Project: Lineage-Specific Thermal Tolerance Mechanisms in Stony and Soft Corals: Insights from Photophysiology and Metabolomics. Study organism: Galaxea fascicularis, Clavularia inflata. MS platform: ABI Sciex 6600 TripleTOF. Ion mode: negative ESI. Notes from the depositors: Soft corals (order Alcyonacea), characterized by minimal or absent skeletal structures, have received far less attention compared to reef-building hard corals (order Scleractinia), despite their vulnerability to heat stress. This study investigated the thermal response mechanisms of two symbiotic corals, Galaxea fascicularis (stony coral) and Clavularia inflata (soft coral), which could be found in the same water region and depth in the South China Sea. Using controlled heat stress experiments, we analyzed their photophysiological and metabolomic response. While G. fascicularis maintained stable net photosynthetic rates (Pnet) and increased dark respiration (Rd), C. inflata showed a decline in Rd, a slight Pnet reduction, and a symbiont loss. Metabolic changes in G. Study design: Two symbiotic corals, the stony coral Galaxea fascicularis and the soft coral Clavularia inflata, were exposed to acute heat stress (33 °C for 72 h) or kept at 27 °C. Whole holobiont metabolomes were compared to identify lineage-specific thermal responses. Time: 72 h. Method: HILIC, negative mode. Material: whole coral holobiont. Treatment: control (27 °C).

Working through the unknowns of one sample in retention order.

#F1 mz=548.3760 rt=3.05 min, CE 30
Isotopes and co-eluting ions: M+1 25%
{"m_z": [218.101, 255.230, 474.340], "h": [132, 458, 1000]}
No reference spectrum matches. Ranked ion formulas (unconfirmed): C28H54NO9-, score 0.35; C28H55NO7P-, score 0.08.

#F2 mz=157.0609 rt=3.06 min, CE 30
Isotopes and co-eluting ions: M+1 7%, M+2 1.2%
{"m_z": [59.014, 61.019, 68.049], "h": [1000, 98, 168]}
C6H9N2O3-; most likely C6H10N2O3 as [M-H]-. No structure assigned. (p = 0.81).
Candidates for C6H10N2O3 [M-H]-, with the chance of each: N-Nitrosobis(2-oxopropyl)amine, CC(=O)CN(CC(C)=O)N=O: 0.12; other: 0.88
Fragment ions: 59.014 = C2H3O2- (C4H6N2O lost); 68.049 = C4H6N- (C2H3NO3 lost)

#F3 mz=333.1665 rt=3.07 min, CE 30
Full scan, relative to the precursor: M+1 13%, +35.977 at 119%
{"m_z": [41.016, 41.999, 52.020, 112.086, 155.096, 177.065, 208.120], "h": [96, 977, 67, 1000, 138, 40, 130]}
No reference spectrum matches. No formula scored well. Small ions: 52.020 C3H2N-.

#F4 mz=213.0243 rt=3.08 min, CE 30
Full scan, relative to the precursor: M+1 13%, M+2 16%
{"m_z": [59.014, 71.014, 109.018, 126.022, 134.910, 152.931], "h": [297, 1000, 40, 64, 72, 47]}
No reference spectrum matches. Ranked ion formulas (unconfirmed): C6H5N4O5-, score 0.11. Small ions: 71.014 C3H3O2-, 59.014 C2H3O2-.

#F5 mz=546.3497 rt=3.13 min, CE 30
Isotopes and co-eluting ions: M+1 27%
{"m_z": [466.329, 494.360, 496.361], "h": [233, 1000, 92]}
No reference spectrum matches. Ranked ion formulas (unconfirmed): C28H53NO7P-, score 0.26.

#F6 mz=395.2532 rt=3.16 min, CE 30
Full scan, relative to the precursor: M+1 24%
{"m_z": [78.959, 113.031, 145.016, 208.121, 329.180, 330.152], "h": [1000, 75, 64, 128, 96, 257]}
C19H40O6P-; most likely C19H41O6P as [M-H]-. No structure assigned. A better scan would help confirm this. (p = 0.90).
Fragment ions: 78.959 = O3P-

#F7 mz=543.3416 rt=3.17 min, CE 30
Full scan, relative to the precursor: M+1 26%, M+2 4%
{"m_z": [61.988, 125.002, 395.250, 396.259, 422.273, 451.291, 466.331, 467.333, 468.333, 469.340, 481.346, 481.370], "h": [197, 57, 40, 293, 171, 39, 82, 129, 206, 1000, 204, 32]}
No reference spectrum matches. Ranked ion formulas (unconfirmed): C31H47N2O6-, score 0.19. Neutral losses: C2H2O3 to 469.340.

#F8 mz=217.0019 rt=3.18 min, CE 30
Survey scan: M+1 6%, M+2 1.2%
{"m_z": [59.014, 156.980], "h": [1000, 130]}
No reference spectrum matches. Ranked ion formulas (unconfirmed): C4H11O6P2-, score 0.38; C6H6N2O5P-, score 0.20. Neutral losses: C2H4O2 to 156.980. Small ions: 59.014 C2H3O2-.
